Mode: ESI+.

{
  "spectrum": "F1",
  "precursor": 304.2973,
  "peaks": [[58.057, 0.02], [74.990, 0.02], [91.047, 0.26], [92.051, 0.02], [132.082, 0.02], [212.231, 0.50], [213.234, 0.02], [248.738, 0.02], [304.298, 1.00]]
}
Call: The ion is C21H38N+. This scan alone may not settle the call. Elutes at 5.5 min. Energy setting: 15.

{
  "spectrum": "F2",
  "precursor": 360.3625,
  "peaks": [[91.046, 0.11], [268.296, 0.40, "C18H38N+"], [269.301, 0.04], [270.303, 0.02], [360.363, 1.00, "precursor"]]
}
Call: [M]+ of C25H46N; a weak lead is Cetalkonium, CCCCCCCCCCCCCCCC[N+](C)(C)Cc1ccccc1 or something close to it. Elutes at 3.9 min. Energy setting: 15.
Possible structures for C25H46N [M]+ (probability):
- Cetalkonium, CCCCCCCCCCCCCCCC[N+](C)(C)Cc1ccccc1 67%
- something else 33%

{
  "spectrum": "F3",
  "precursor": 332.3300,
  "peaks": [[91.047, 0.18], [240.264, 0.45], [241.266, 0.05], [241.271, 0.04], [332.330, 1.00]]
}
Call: The ion is C23H42N+. This scan alone may not settle the call. Elutes at 9.7 min. Energy setting: 15.

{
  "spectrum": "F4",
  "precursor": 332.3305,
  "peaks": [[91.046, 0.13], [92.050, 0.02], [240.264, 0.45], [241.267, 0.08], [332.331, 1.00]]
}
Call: The ion is C23H42N+. This scan alone may not settle the call. Elutes at 6.9 min. Energy setting: 15.

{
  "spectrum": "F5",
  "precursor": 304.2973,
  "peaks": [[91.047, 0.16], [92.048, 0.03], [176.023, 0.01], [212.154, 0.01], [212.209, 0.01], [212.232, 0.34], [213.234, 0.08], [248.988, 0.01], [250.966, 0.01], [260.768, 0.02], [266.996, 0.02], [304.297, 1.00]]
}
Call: The ion is C21H38N+. This scan alone may not settle the call. Elutes at 3.4 min. Energy setting: 15.

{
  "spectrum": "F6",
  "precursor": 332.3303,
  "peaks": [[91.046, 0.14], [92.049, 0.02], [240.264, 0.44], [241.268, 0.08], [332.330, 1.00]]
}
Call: The ion is C23H42N+. This scan alone may not settle the call. Elutes at 2.4 min. Energy setting: 15.

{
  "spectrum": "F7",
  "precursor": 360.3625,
  "peaks": [[58.058, 0.01], [91.046, 0.12], [268.296, 0.41, "C18H38N+"], [269.302, 0.08], [360.363, 1.00, "precursor"]]
}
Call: [M]+ of C25H46N; a weak lead is Cetalkonium, CCCCCCCCCCCCCCCC[N+](C)(C)Cc1ccccc1 or something close to it. Elutes at 6.0 min. Energy setting: 15.
Possible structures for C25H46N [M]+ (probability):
- Cetalkonium, CCCCCCCCCCCCCCCC[N+](C)(C)Cc1ccccc1 67%
- something else 33%

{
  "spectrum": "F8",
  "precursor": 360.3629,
  "peaks": [[91.046, 0.11], [268.296, 0.37, "C18H38N+"], [269.299, 0.08], [360.363, 1.00, "precursor"]]
}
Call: [M]+ of C25H46N; a weak lead is Cetalkonium, CCCCCCCCCCCCCCCC[N+](C)(C)Cc1ccccc1 or something close to it. Elutes at 2.3 min. Energy setting: 15.
Possible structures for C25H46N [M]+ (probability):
- Cetalkonium, CCCCCCCCCCCCCCCC[N+](C)(C)Cc1ccccc1 67%
- something else 33%

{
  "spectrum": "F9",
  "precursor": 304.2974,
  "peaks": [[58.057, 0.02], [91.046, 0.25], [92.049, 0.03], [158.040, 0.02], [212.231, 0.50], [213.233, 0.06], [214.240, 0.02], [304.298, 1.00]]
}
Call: The ion is C21H38N+. This scan alone may not settle the call. Elutes at 3.8 min. Energy setting: 15.

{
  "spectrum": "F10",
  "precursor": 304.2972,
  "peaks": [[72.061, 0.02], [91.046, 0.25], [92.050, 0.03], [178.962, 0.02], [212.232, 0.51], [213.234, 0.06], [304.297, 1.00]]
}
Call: The ion is C21H38N+. This scan alone may not settle the call. Elutes at 2.4 min. Energy setting: 15.

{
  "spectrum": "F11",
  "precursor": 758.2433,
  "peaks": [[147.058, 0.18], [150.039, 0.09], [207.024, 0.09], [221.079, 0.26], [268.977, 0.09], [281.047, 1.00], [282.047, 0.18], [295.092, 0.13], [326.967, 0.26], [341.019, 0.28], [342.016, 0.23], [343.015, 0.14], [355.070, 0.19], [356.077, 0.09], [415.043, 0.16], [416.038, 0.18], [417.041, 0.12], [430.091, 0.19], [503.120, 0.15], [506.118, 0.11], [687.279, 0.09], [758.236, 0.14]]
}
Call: Ranked ion formulas (unconfirmed): C33H45NO17P+ 0.31. Elutes at 11.4 min. Energy setting: 15.

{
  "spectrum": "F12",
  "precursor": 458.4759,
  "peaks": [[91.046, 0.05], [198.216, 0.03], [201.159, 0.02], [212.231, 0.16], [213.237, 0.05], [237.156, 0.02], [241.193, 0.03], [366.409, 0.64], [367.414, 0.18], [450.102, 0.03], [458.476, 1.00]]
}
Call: Ranked ion formulas (unconfirmed): C32H60N+ 0.10. Elutes at 4.2 min. Energy setting: 15.

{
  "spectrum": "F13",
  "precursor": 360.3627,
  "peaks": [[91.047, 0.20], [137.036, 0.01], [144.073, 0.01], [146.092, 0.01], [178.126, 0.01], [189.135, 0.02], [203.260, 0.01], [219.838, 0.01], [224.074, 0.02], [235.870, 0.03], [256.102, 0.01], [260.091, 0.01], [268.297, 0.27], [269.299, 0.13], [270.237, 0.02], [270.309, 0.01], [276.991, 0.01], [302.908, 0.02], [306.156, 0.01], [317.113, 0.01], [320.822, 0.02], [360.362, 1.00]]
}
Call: Best ion formula, uncertain: C25H46N+. This scan alone may not settle the call. Elutes at 10.3 min. Energy setting: 15.

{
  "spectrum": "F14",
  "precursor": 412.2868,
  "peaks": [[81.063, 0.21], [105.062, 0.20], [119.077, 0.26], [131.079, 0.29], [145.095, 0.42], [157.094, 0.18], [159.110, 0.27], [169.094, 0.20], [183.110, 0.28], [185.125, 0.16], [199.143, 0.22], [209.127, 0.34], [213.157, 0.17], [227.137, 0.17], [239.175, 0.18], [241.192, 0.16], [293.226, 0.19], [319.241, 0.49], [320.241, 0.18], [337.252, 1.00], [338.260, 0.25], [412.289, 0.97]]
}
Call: Losses from the precursor: C2H5NO2 to 337.252. Elutes at 6.3 min. Energy setting: 15.

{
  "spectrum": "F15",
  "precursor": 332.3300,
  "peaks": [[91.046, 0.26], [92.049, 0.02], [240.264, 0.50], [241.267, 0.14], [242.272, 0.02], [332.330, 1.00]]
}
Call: The ion is C23H42N+. This scan alone may not settle the call. Elutes at 10.1 min. Energy setting: 15.

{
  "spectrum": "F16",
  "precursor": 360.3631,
  "peaks": [[91.046, 0.12], [104.062, 0.02], [134.091, 0.01], [196.102, 0.01], [200.028, 0.01], [234.168, 0.01], [243.165, 0.02], [260.941, 0.02], [268.296, 0.30, "C18H38N+"], [268.707, 0.01], [269.297, 0.02], [269.304, 0.03], [300.746, 0.01], [302.288, 0.03], [314.278, 0.01], [315.120, 0.01], [328.988, 0.01], [329.056, 0.01], [336.765, 0.01], [347.234, 0.01], [350.726, 0.02], [360.364, 1.00, "precursor"]]
}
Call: [M]+ of C25H46N; a weak lead is Cetalkonium, CCCCCCCCCCCCCCCC[N+](C)(C)Cc1ccccc1 or something close to it. Likely class: Benzene and substituted derivatives. Elutes at 11.1 min. Energy setting: 15.
Possible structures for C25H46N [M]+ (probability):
- Cetalkonium, CCCCCCCCCCCCCCCC[N+](C)(C)Cc1ccccc1 62%
- benzyl-diethyl-tetradecylazanium, CCCCCCCCCCCCCC[N+](CC)(CC)Cc1ccccc1 3%
- something else 35%

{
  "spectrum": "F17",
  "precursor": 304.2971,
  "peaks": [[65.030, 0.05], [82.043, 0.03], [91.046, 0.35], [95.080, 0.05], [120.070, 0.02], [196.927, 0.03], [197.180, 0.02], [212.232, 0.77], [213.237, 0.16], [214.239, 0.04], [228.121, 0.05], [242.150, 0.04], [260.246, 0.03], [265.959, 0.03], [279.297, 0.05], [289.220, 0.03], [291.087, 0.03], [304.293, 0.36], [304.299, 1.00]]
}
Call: The ion is C21H38N+. Elutes at 7.6 min. Energy setting: 15.

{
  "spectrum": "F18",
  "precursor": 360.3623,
  "peaks": [[91.046, 0.15], [268.297, 0.47, "C18H38N+"], [269.301, 0.06], [360.362, 1.00, "precursor"]]
}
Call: [M]+ of C25H46N; a weak lead is Cetalkonium, CCCCCCCCCCCCCCCC[N+](C)(C)Cc1ccccc1 or something close to it. Elutes at 7.5 min. Energy setting: 15.
Possible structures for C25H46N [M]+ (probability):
- Cetalkonium, CCCCCCCCCCCCCCCC[N+](C)(C)Cc1ccccc1 65%
- something else 35%

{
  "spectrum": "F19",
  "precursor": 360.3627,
  "peaks": [[65.031, 0.01], [91.047, 0.12], [145.170, 0.01], [268.296, 0.34, "C18H38N+"], [269.301, 0.10], [274.281, 0.01], [285.150, 0.01], [305.084, 0.02], [329.207, 0.01], [360.363, 1.00, "precursor"]]
}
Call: Likely Cetalkonium, CCCCCCCCCCCCCCCC[N+](C)(C)Cc1ccccc1 or a close isomer (C25H46N, [M]+). This scan alone may not settle the call. Elutes at 9.2 min. Energy setting: 15.
Possible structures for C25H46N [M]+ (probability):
- Cetalkonium, CCCCCCCCCCCCCCCC[N+](C)(C)Cc1ccccc1 77%
- something else 23%

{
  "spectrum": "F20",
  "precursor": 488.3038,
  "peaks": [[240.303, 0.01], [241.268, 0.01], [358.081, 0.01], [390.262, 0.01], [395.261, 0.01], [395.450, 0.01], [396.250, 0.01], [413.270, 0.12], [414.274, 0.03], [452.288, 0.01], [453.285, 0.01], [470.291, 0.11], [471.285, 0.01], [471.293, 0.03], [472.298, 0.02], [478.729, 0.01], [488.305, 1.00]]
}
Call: Ranked ion formulas (unconfirmed): C28H42NO6+ 0.44. Losses from the precursor: H2O to 470.291, C2H5NO2 to 413.270. Elutes at 3.1 min. Energy setting: 15.

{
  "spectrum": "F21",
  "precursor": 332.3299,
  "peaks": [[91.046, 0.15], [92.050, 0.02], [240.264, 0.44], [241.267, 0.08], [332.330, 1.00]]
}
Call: The ion is C23H42N+. This scan alone may not settle the call. Elutes at 8.6 min. Energy setting: 15.

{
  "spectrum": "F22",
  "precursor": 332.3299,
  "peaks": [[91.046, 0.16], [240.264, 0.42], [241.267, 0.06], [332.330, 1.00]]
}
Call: The ion is C23H42N+. This scan alone may not settle the call. Elutes at 4.4 min. Energy setting: 15.

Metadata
Acquired on: Waters SYNAPT G2-S
